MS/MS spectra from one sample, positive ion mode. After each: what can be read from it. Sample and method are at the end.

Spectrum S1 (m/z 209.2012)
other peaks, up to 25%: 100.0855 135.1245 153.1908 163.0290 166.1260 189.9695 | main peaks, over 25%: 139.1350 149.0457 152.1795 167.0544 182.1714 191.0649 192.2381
Ion formula C13H25N2+; adduct and structure open. A better scan would help confirm this. Some main peaks are unassigned, so the spectrum may be mixed. RT 24.6 min.

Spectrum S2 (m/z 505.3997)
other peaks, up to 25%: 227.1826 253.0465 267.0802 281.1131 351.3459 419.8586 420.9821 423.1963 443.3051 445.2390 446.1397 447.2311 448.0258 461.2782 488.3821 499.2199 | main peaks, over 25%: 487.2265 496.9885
Best ion formula, uncertain: C30H53N2O4+. A better scan would help confirm this. Some main peaks are unassigned, so the spectrum may be mixed. RT 25.8 min.

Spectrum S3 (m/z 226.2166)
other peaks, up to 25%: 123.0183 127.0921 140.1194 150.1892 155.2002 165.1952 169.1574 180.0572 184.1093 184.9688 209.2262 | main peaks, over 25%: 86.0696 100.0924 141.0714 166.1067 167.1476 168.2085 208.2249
Best ion formula, uncertain: C14H28NO+. A better scan would help confirm this. Some main peaks are unassigned, so the spectrum may be mixed. RT 25.9 min.

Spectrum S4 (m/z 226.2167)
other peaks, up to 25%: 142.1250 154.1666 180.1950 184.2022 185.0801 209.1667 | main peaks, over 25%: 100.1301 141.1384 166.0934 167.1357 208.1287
Best ion formula, uncertain: C14H28NO+. A better scan would help confirm this. Some main peaks are unassigned, so the spectrum may be mixed. RT 25.2 min.

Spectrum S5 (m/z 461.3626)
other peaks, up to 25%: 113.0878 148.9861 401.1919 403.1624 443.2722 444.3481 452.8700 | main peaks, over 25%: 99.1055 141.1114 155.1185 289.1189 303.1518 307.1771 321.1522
Ion formula C29H49O4+; adduct and structure open. A better scan would help confirm this. Some main peaks are unassigned, so the spectrum may be mixed. RT 24.7 min.

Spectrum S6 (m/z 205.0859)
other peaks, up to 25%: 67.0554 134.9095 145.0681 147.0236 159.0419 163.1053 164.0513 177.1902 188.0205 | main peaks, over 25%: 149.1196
Ion formula C12H13O3+; adduct and structure open. A better scan would help confirm this. Some main peaks are unassigned, so the spectrum may be mixed. RT 24.6 min.

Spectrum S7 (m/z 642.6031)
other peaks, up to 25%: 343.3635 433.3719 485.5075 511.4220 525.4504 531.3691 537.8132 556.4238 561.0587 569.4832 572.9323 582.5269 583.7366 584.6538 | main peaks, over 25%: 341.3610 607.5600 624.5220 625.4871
Best ion formula, uncertain: C39H80NO5+. RT 24.9 min.

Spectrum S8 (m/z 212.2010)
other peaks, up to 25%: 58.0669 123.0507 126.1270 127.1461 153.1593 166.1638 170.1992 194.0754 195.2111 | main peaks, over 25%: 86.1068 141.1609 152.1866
Best ion formula, uncertain: C13H26NO+. Some main peaks are unassigned, so the spectrum may be mixed. RT 25.3 min.

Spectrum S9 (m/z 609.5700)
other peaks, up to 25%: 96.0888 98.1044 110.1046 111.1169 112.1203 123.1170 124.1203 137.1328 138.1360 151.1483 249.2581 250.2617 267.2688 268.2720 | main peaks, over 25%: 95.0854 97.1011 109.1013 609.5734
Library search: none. Candidate ion formulas, none certain: C41H73N2O+, score 0.12. Small ions: 151.1483 C11H19+, 137.1328 C10H17+, 123.1170 C9H15+, 111.1169 C8H15+, 109.1013 C8H13+, 97.1011 C7H13+, 95.0854 C7H11+. RT 24.9 min.

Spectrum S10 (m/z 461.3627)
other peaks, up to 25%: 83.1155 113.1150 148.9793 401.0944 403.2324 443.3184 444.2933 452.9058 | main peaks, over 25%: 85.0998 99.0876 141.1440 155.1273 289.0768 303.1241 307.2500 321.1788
Ion formula C29H49O4+; adduct and structure open. A better scan would help confirm this. Some main peaks are unassigned, so the spectrum may be mixed. RT 25.2 min.

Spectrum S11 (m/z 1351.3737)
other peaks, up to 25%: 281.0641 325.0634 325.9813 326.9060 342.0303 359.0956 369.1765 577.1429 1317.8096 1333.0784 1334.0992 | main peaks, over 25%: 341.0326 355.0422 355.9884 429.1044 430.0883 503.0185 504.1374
Likely siloxane background ion. A better scan would help confirm this. RT 26.4 min.

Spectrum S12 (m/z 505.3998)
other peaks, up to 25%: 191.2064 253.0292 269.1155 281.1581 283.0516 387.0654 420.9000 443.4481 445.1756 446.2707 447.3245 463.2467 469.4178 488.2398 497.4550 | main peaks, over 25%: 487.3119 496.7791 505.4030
Best ion formula, uncertain: C30H53N2O4+. A better scan would help confirm this. RT 25.4 min.

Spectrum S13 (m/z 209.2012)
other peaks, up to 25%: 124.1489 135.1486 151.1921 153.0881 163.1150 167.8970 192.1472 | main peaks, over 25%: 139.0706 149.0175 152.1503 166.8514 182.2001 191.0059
Ion formula C13H25N2+; adduct and structure open. A better scan would help confirm this. Some main peaks are unassigned, so the spectrum may be mixed. RT 25.5 min.

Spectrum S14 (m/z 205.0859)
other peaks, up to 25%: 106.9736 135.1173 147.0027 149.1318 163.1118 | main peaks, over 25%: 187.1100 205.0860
Ion formula C12H13O3+; adduct and structure open. A better scan would help confirm this. RT 25.2 min.

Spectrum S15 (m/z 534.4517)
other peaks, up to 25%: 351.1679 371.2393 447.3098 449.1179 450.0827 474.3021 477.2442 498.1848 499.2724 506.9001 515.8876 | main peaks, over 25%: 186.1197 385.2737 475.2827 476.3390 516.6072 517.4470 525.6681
Best ion formula, uncertain: C33H60NO4+. RT 25.6 min.

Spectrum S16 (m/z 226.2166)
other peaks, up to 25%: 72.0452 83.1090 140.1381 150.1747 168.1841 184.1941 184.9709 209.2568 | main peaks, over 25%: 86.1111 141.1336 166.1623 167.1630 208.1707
Best ion formula, uncertain: C14H28NO+. A better scan would help confirm this. Some main peaks are unassigned, so the spectrum may be mixed. RT 25.6 min.

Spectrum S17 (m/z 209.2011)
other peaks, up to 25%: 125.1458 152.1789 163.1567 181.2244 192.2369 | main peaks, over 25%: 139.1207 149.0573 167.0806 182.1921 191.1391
Ion formula C13H25N2+; adduct and structure open. A better scan would help confirm this. Some main peaks are unassigned, so the spectrum may be mixed. RT 25.0 min.

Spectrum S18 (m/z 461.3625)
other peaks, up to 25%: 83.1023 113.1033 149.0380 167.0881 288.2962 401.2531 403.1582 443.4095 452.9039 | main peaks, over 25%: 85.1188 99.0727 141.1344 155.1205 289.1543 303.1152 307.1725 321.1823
Ion formula C29H49O4+; adduct and structure open. A better scan would help confirm this. Some main peaks are unassigned, so the spectrum may be mixed. RT 25.9 min.

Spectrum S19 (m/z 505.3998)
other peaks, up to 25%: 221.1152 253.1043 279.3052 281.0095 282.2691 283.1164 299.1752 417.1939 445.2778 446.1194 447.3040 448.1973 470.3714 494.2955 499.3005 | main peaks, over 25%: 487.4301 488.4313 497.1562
Best ion formula, uncertain: C30H53N2O4+. A better scan would help confirm this. Some main peaks are unassigned, so the spectrum may be mixed. RT 26.3 min.

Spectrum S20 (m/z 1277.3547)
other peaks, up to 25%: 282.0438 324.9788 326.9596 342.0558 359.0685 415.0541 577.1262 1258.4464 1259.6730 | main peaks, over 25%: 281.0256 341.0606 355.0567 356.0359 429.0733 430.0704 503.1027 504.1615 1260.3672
Likely siloxane background ion. A better scan would help confirm this. RT 26.1 min.

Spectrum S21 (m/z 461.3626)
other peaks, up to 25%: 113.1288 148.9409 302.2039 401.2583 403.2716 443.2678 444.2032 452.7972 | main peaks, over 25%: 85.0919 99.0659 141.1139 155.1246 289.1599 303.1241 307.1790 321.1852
Ion formula C29H49O4+; adduct and structure open. A better scan would help confirm this. Some main peaks are unassigned, so the spectrum may be mixed. RT 25.6 min.

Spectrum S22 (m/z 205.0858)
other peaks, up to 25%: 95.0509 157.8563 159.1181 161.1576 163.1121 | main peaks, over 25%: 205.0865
Best ion formula, uncertain: C12H13O3+. A better scan would help confirm this. RT 25.8 min.

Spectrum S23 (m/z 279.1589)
main peaks, over 25%: 149.0235 [C8H5O3+]
C16H23O4+; most likely C16H22O4 as [M+H]+. No structure assigned. Likely class: Benzene and substituted derivatives. RT 24.5 min.
Ranked candidates for C16H22O4 [M+H]+: Dibutyl phthalate, CCCCOC(=O)c1ccccc1C(=O)OCCCC, p=30%; Diisobutyl phthalate, CC(C)COC(=O)c1ccccc1C(=O)OCC(C)C, p=6%; Octyl hydrogen phthalate, CCCCCCCCOC(=O)c1ccccc1C(=O)O, p=6%; something else, p=58%

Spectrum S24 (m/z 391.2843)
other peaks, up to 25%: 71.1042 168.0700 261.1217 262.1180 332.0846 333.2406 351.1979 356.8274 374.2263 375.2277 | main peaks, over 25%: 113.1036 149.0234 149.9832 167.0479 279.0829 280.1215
Best ion formula, uncertain: C24H39O4+. Some main peaks are unassigned, so the spectrum may be mixed. RT 25.9 min.

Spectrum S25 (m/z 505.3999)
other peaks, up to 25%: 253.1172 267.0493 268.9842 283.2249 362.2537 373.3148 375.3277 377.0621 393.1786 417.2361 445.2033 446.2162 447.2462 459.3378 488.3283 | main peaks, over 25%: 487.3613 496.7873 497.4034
Best ion formula, uncertain: C30H53N2O4+. A better scan would help confirm this. RT 25.0 min.

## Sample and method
Mass spectrometer: LTQ Velos ETD
Study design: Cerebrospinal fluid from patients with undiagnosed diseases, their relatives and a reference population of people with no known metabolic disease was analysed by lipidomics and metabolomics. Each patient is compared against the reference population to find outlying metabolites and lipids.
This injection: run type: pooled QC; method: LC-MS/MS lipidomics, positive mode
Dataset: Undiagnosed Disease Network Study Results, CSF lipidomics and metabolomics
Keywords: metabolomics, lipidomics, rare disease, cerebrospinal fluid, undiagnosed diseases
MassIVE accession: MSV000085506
